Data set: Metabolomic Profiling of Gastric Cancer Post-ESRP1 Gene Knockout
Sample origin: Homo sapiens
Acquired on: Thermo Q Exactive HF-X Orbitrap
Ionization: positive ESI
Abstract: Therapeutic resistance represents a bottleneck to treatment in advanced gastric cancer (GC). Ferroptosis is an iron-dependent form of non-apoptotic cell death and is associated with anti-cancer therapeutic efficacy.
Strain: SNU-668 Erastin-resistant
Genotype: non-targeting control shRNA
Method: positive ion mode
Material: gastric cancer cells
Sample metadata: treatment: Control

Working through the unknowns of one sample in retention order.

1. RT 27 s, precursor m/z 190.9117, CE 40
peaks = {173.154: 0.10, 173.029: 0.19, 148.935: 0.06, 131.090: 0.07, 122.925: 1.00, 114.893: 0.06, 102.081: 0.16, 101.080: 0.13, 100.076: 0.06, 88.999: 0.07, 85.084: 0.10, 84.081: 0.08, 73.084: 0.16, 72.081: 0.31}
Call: No formula scored well. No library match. The spectrum may be mixed.

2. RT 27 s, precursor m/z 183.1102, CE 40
peaks = {125.000: 0.90, 104.107: (0.05, "C5H14NO+ (C2H2NNaO lost)"), 98.984: 0.14, 86.097: (1.00, "C5H12N+ (C2H4NNaO2 lost)"), 71.073: 0.08, 60.081: (0.20, "C3H10N+ (C4H6NNaO2 lost)")}
Call: [M+Na]+ of C7H16N2O2; best candidate, uncertain: N-Methyllysine, CNCCCCC(N)C(=O)O. This ion alone may not settle the call.

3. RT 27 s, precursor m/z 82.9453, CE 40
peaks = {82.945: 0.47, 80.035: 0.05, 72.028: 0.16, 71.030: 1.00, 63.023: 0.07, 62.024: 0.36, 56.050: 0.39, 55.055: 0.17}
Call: No formula scored well. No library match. The spectrum may be mixed.

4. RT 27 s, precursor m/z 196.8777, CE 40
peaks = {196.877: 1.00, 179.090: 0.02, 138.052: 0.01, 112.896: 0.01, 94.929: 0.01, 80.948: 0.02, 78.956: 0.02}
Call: Reads as inorganic or metal-containing ion.

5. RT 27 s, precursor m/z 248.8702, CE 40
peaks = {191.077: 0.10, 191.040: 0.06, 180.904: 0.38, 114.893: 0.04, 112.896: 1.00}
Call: Reads as inorganic or metal-containing ion.

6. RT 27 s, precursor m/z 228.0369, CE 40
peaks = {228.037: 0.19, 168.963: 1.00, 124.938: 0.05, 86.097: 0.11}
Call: Reads as inorganic or metal-containing ion.

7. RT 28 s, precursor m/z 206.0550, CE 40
peaks = {206.055: (0.57, "precursor"), 146.981: (1.00, "C2H5NaO4P+ (C3H9N lost)"), 86.097: (0.26, "C5H12N+ (H2NaO4P lost)")}
Call: Likely Phosphocholine, C[N+](C)(C)CCOP(=O)([O-])O (C5H14NO4P, [M+Na]+).
Possible structures for C5H14NO4P [M+Na]+ (probability): 0.89 Phosphocholine, C[N+](C)(C)CCOP(=O)([O-])O; 0.11 not listed

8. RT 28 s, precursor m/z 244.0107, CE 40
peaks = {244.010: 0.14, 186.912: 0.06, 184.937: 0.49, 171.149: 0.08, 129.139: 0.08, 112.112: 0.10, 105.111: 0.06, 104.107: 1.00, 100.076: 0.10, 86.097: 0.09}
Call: Ion formula C5H13KNNaO4P+; adduct and structure open. This ion alone may not settle the call. Much of the strong signal is not assigned to this ion.

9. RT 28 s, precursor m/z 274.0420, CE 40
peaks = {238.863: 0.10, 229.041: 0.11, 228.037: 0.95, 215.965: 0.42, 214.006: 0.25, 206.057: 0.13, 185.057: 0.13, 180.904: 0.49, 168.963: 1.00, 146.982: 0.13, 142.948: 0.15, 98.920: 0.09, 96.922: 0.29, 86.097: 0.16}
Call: Neutral losses: CH2O2 to 228.037. No formula scored well. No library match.

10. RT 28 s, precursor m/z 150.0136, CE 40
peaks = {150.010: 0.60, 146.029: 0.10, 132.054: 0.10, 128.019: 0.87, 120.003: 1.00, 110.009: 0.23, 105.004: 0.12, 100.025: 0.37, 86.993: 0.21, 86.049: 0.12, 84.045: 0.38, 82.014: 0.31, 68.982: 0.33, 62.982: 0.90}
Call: Neutral losses: CH2O to 120.003. No formula scored well. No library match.

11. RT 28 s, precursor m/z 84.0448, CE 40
peaks = {84.045: (1.00, "precursor"), 56.050: (0.61, "C3H6N+ (CO lost)")}
Call: Tentative composition C4H6NO+. The spectrum may be mixed.

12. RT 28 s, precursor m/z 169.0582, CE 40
peaks = {169.058: (0.18, "precursor"), 152.031: (0.75, "C5H7NNaO3+ (NH3 lost)"), 151.048: (1.00, "C5H8N2NaO2+ (H2O lost)"), 147.050: 0.14, 128.019: 0.30, 124.087: 0.62, 110.071: 0.12, 110.009: 0.12, 109.076: 0.16, 105.003: 0.46, 86.993: 0.61, 82.014: 0.15, 72.081: (0.43, "C4H10N+ (CNNaO3 lost)"), 68.983: 0.39}
Call: Likely Glutamine, NC(=O)CCC(N)C(=O)O (C5H10N2O3, [M+Na]+).
Possible structures for C5H10N2O3 [M+Na]+ (probability): 0.74 Glutamine, NC(=O)CCC(N)C(=O)O; 0.26 not listed

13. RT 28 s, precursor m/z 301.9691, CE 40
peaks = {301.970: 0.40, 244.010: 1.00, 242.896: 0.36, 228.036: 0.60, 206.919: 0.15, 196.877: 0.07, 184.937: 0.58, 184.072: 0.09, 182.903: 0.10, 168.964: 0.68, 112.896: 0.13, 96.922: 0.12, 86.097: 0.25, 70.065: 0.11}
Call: Neutral losses: C3H9N to 242.896. Small ions: 86.097 C5H12N+, 70.065 C4H8N+. No formula scored well. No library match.

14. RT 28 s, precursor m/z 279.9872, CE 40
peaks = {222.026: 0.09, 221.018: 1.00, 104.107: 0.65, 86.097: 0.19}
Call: No formula scored well. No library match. The spectrum may be mixed.

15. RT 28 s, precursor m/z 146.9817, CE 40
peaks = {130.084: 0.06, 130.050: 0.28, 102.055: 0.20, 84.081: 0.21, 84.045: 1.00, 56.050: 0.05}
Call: No formula scored well. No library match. The spectrum may be mixed.

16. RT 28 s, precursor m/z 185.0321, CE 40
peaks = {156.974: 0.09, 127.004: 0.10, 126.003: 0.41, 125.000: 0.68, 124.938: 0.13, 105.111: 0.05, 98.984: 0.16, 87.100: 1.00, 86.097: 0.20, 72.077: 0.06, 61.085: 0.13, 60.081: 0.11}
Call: Ion formula C5H10KN2O3+; adduct and structure open. This ion alone may not settle the call. The spectrum may be mixed.

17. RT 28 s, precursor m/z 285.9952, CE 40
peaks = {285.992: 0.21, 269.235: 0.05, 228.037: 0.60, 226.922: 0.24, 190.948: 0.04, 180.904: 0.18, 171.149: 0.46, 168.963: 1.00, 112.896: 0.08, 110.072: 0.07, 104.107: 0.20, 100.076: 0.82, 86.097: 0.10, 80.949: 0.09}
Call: Neutral losses: C3H9N to 226.922. No formula scored well. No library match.

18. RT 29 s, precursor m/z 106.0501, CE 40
peaks = {106.051: (0.04, "precursor"), 88.040: (0.14, "C3H6NO2+ (H2O lost)"), 61.085: 0.09, 60.081: 0.11, 60.045: (1.00, "C2H6NO+ (CH2O2 lost)")}
Call: Likely SERINE, NC(CO)C(=O)O (C3H7NO3, [M+H]+).
Possible structures for C3H7NO3 [M+H]+ (probability): 0.82 SERINE, NC(CO)C(=O)O; 0.18 not listed

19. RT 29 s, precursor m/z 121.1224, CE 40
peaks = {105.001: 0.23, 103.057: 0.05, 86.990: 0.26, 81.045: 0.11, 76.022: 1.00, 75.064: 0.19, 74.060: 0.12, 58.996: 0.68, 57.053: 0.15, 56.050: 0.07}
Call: No formula scored well. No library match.

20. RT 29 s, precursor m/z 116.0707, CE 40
peaks = {116.071: (0.20, "precursor"), 71.069: 0.05, 70.066: (1.00, "C4H8N+ (CH2O2 lost)")}
Call: [M+H]+ of C5H9NO2; probably Proline, O=C(O)C1CCCN1 or a near isomer.
Possible structures for C5H9NO2 [M+H]+ (probability): 0.46 Proline, O=C(O)C1CCCN1; 0.54 not listed

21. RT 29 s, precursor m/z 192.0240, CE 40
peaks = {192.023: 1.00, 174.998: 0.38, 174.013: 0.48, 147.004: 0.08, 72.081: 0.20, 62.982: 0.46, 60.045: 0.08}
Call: Neutral losses: NH3 to 174.998, H2O to 174.013, CH3NO to 147.004, C5H7NO3 to 62.982. No formula scored well. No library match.

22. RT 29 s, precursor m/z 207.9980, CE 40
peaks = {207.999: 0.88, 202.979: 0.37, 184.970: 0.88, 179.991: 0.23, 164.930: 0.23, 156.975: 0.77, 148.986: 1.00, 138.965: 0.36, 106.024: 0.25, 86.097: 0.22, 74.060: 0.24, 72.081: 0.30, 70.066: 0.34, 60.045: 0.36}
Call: No formula scored well. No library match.

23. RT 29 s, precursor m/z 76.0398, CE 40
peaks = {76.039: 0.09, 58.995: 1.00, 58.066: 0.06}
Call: Tentative composition C2H6NO2+. Much of the strong signal is not assigned to this ion.

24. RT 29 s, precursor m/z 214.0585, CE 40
peaks = {214.059: (1.00, "precursor"), 197.032: (0.02, "C6H10KN2O3+ (NH3 lost)"), 121.960: 0.02, 96.922: 0.03, 94.933: 0.02, 84.081: (0.02, "C5H10N+ (CH3KN2O3 lost)"), 70.066: (0.05, "C4H8N+ (C2H5KN2O3 lost)")}
Call: Likely Citrulline, NC(=O)NCCCC(N)C(=O)O (C6H13N3O3, [M+K]+). This ion alone may not settle the call.

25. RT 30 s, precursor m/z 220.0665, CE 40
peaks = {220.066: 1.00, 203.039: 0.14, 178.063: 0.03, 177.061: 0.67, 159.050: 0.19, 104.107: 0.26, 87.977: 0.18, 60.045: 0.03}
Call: Neutral losses: HNCO to 177.061. No formula scored well. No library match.

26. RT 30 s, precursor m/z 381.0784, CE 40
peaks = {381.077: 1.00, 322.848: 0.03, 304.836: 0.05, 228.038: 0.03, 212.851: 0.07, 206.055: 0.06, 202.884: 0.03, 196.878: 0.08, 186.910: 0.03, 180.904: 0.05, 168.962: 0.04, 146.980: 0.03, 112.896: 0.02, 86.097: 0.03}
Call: Reads as inorganic or metal-containing ion.

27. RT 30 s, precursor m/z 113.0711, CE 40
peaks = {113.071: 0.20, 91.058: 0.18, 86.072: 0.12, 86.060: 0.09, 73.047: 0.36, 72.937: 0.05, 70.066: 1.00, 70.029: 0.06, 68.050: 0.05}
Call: Neutral losses: HNCO to 70.066. Small ions: 86.060 C4H8NO+, 70.066 C4H8N+, 70.029 C3H4NO+. Often a marker: 70.066 (proline immonium); isomers are possible. No formula scored well. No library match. The spectrum may be mixed.

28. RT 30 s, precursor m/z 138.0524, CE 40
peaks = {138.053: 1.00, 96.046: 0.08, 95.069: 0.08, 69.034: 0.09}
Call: Ion formula C5H9NNaO2+; adduct and structure open. May be an in-source fragment.

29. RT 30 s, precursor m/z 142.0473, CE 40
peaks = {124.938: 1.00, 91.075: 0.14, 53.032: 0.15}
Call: Tentative composition C4H9NNaO3+. Much of the strong signal is not assigned to this ion.
